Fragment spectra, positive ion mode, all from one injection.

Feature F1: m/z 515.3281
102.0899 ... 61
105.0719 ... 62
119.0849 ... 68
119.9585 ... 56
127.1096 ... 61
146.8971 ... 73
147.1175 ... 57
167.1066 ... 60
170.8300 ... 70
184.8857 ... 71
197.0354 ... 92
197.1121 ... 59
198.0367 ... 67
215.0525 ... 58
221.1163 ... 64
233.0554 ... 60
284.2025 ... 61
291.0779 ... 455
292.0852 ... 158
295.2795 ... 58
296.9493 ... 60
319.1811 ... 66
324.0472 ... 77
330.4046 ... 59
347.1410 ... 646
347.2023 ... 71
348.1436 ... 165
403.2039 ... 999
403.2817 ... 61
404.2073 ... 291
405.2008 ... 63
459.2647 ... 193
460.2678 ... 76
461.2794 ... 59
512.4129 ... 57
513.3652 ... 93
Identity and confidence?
Losses from the precursor: C4H8 to 459.2647. C31H48O4P+; most likely C31H47O4P as [M+H]+. No structure assigned. Eluted at 574 s.
Candidates for C31H47O4P [M+H]+, with the chance of each: CC(=O)CP(=O)(Oc1ccc(C(C)(C)C)cc1C(C)(C)C)Oc1ccc(C(C)(C)C)cc1C(C)(C)C (in silico): 0.06 | CC(C)(C)c1cc2c(c(C(C)(C)C)c1)OP(=O)(O)Oc1c(cc(C(C)(C)C)cc1C(C)(C)C)CCC2: 0.06 | something else: 0.88

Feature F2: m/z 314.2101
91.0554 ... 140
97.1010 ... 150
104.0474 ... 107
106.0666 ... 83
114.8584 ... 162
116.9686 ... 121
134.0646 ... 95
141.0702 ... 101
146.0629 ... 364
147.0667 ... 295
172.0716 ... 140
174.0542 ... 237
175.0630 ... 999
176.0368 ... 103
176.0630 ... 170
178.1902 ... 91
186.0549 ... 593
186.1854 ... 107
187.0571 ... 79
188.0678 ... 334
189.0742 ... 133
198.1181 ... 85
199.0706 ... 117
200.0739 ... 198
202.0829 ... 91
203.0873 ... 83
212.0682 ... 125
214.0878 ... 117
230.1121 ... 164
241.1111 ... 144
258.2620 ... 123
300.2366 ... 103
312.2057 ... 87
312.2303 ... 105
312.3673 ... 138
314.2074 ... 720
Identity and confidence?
By mass alone: 141.0702 C11H9+, 97.1010 C7H13+, 91.0554 C7H7+. No formula scored well. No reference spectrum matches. Eluted at 582 s.

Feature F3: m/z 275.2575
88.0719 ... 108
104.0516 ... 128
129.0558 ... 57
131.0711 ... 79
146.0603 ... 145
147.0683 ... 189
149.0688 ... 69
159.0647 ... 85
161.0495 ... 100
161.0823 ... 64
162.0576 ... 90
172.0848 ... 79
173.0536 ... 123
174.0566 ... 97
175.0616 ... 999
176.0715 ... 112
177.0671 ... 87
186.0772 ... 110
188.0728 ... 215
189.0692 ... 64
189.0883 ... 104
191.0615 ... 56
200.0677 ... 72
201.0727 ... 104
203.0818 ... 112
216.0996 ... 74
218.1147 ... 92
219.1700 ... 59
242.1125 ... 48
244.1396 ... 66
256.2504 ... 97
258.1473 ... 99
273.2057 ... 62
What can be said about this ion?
Ion formula probably C16H35O3+. This ion alone may not settle the call. Much of the strong signal is not assigned to this ion. Eluted at 535 s.

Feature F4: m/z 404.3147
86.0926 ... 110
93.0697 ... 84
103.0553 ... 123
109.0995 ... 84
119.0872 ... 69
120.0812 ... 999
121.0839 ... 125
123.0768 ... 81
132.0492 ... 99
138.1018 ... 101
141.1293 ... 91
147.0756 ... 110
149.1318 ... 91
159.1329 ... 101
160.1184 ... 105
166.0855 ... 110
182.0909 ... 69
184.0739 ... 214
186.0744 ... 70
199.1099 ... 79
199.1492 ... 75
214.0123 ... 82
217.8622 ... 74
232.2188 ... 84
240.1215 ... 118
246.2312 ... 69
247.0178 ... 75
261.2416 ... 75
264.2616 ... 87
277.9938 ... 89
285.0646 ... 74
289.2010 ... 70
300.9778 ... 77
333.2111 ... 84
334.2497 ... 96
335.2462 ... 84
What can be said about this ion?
Fragments: 199.1492 C15H19+, 166.0855 C9H12NO2+, 149.1318 C11H17+, 120.0812 C8H10N+, 103.0553 C8H7+, 93.0697 C7H9+. Likely Phe-C16:0, CCCCCCCCCCCCCCCC(=O)NC(Cc1ccccc1)C(=O)O or a close isomer (C25H41NO3, [M+H]+). Likely class: Carboxylic acids and derivatives. Eluted at 529 s.
Candidates for C25H41NO3 [M+H]+, with the chance of each: Phe-C16:0, CCCCCCCCCCCCCCCC(=O)NC(Cc1ccccc1)C(=O)O: 0.43 | something else: 0.57

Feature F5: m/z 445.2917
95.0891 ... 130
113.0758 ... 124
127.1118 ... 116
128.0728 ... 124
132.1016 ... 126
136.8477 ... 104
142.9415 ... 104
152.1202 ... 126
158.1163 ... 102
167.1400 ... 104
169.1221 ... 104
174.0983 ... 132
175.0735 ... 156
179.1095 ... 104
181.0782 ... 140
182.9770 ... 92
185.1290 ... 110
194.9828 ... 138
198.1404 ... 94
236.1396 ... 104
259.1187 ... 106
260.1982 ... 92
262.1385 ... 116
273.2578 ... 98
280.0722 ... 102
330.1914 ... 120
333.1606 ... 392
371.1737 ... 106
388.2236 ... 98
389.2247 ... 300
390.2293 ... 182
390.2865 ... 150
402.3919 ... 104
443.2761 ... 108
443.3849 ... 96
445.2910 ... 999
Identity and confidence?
Ion formula probably C25H42NaO5+. This ion alone may not settle the call. Much of the strong signal is not assigned to this ion. Eluted at 538 s.

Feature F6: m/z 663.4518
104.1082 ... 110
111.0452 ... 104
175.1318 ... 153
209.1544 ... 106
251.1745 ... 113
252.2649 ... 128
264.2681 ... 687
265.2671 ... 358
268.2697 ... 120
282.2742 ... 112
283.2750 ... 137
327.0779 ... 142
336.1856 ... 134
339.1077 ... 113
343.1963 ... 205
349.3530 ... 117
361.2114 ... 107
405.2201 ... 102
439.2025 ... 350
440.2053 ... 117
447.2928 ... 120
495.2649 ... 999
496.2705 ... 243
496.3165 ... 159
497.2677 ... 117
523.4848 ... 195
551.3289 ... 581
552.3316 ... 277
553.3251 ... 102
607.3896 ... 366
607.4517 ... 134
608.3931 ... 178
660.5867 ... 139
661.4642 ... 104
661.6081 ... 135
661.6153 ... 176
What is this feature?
Losses from the precursor: C4H8 to 607.3896. Assigned ions: 607.3896 C38H56O4P+, 551.3289 C34H48O4P+, 495.2649 C30H40O4P+, 439.2025 C26H32O4P+, 405.2201 C23H34O4P+. Tentatively Tris(2,4-di-tert-butylphenyl)phosphate, CC(C)(C)c1ccc(OP(=O)(Oc2ccc(C(C)(C)C)cc2C(C)(C)C)Oc2ccc(C(C)(C)C)cc2C(C)(C)C)c(C(C)(C)C)c1 or a related isomer (C42H63O4P, [M+H]+). Eluted at 539 s.

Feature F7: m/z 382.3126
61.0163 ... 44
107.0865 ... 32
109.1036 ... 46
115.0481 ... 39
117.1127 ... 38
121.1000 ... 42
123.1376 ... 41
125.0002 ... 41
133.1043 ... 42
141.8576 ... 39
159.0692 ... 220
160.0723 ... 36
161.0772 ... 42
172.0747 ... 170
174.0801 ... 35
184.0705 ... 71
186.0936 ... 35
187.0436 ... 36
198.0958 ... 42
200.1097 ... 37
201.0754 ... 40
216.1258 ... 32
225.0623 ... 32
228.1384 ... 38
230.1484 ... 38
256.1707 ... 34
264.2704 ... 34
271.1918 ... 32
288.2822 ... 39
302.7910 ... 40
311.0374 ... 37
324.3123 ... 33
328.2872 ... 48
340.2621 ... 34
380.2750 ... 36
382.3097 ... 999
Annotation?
By mass alone: 117.1127 C4H13N4+, 107.0865 C8H11+. No formula scored well. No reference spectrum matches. Eluted at 527 s.

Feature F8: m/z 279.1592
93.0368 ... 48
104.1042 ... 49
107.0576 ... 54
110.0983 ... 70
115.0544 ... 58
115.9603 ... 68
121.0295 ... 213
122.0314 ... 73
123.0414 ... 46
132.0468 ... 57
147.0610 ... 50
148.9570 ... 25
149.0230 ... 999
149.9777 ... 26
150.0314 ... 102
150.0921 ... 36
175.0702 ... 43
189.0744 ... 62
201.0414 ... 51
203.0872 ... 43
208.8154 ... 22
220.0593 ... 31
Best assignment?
Main product ions: 149.0230 C8H5O3+, 121.0295 C7H5O2+, 115.0544 C9H7+. C16H23O4+; most likely C16H22O4 as [M+H]+. No structure assigned. Likely class: Benzene and substituted derivatives. Eluted at 587 s.
Candidates for C16H22O4 [M+H]+, with the chance of each: Dibutyl phthalate, CCCCOC(=O)c1ccccc1C(=O)OCCCC: 0.34 | Octyl hydrogen phthalate, CCCCCCCCOC(=O)c1ccccc1C(=O)O: 0.10 | Diisobutyl phthalate, CC(C)COC(=O)c1ccccc1C(=O)OCC(C)C: 0.08 | Butyl isobutyl phthalate, CCCCOC(=O)c1ccccc1C(=O)OCC(C)C: 0.04 | something else: 0.44

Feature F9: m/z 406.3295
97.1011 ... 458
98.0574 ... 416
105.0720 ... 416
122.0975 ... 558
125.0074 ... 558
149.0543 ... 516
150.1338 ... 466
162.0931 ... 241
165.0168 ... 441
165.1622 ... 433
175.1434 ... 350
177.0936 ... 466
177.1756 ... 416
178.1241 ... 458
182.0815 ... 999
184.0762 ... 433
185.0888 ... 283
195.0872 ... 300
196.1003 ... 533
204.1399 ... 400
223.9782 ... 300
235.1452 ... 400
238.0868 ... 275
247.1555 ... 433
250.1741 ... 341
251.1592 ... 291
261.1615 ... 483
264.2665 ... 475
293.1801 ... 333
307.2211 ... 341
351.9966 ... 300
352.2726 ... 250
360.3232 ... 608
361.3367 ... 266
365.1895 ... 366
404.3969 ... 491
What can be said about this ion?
Losses from the precursor: CH2O2 to 360.3232. By mass alone: 122.0975 C8H12N+, 97.1011 C7H13+. No formula scored well. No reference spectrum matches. Eluted at 544 s.

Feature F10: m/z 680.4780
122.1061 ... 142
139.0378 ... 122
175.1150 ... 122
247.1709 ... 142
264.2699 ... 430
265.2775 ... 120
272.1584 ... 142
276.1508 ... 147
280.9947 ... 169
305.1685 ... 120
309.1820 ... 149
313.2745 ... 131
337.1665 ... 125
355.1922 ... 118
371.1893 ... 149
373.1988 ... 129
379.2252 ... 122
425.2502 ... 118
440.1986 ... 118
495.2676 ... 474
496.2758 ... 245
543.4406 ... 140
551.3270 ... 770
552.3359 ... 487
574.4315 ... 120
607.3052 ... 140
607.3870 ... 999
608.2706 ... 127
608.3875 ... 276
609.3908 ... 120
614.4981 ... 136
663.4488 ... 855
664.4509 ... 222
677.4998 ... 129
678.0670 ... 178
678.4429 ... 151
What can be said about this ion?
Losses from the precursor: NH3 to 663.4488. Ion formula probably C42H67NO4P+. Eluted at 541 s.

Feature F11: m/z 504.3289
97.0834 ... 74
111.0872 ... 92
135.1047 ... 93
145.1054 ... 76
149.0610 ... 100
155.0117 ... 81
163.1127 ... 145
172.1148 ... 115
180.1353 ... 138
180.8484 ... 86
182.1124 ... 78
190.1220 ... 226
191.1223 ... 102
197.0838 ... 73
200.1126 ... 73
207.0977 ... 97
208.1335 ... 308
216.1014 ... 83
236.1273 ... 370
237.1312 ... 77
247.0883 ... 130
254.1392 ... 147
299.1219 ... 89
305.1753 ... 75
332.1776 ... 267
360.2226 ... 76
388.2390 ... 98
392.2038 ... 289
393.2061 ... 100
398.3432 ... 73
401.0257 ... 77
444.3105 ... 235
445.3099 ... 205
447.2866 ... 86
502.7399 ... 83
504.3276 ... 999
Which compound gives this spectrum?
Losses from the precursor: C2H4O2 to 444.3105. By mass alone: 163.1127 C11H15O+. No formula scored well. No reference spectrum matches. Eluted at 526 s.

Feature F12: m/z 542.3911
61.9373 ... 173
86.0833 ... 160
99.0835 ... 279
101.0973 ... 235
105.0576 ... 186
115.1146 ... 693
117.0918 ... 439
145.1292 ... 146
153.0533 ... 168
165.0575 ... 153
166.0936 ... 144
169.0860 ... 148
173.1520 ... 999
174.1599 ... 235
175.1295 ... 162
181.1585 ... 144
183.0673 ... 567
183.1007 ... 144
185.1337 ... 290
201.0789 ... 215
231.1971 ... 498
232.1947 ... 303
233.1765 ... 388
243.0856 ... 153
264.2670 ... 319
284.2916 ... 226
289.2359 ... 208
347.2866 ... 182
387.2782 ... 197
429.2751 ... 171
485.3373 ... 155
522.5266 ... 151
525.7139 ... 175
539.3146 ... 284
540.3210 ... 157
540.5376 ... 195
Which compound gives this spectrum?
By mass alone: 174.1599 C8H20N3O+, 101.0973 C6H13O+. No formula scored well. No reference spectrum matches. Eluted at 575 s.

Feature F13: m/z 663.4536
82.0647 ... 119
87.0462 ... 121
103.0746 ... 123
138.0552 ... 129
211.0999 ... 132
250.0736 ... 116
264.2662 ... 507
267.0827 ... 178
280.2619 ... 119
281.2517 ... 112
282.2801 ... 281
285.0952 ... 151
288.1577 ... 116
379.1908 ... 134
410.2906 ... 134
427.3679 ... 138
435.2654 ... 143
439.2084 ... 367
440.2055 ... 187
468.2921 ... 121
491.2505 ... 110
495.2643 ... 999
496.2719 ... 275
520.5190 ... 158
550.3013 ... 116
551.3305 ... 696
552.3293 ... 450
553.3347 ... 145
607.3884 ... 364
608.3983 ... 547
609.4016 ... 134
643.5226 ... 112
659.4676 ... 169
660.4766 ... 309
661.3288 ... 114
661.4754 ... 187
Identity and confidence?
Losses from the precursor: C4H8 to 607.3884. Assigned ions: 551.3305 C34H48O4P+, 495.2643 C30H40O4P+. Tentatively Tris(2,4-di-tert-butylphenyl)phosphate, CC(C)(C)c1ccc(OP(=O)(Oc2ccc(C(C)(C)C)cc2C(C)(C)C)Oc2ccc(C(C)(C)C)cc2C(C)(C)C)c(C(C)(C)C)c1 or a related isomer (C42H63O4P, [M+H]+). Much of the strong signal is not assigned to this ion. Eluted at 570 s.

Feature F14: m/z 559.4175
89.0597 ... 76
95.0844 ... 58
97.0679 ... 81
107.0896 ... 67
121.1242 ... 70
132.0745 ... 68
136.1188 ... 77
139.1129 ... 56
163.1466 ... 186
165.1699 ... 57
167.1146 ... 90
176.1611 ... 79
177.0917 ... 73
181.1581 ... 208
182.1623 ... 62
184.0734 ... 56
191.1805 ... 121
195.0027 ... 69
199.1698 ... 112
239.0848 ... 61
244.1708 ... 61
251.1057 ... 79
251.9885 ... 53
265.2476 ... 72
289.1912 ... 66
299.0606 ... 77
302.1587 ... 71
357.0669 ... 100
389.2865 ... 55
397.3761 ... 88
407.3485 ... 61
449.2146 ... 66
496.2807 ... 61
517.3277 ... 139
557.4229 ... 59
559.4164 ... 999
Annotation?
By mass alone: 139.1129 C9H15O+, 89.0597 C4H9O2+. Commonly read as 89.0597 (polyethylene glycol unit), though other structures fit. No formula scored well. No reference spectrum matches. Eluted at 532 s.

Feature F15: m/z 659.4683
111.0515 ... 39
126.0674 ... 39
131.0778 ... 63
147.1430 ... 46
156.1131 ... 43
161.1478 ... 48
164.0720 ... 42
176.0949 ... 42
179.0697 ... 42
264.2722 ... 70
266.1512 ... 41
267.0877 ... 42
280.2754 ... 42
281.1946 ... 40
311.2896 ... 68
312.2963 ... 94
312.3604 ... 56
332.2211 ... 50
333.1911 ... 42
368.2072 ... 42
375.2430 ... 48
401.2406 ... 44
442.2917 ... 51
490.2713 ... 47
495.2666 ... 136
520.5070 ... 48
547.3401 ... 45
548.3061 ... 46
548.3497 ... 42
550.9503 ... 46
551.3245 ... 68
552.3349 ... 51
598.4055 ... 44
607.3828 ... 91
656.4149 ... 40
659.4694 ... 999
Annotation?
Ion formula probably C34H68NaO10+. This ion alone may not settle the call. Eluted at 572 s.

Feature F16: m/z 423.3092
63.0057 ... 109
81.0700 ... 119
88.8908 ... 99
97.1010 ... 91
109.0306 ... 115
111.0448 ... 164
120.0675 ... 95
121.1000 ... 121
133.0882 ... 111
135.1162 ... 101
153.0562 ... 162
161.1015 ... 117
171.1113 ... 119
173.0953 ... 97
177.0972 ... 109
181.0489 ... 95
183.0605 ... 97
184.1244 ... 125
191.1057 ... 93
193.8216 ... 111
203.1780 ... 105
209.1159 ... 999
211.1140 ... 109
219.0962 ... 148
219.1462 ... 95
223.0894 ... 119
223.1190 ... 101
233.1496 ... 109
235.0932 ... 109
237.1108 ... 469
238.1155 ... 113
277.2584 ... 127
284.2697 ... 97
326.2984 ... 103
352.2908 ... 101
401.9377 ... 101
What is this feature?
Ion formula probably C25H43O5+. A better scan would help confirm this. Eluted at 539 s.

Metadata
Study organism: Homo sapiens
Acquired on: maXis
Preparation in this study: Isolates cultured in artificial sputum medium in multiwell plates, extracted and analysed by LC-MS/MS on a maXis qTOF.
Medium: artificial sputum medium
Material: culture
Study: CF Strains ASM Media
Keywords: Cystic Fibrosis, isolates, pathogen
MassIVE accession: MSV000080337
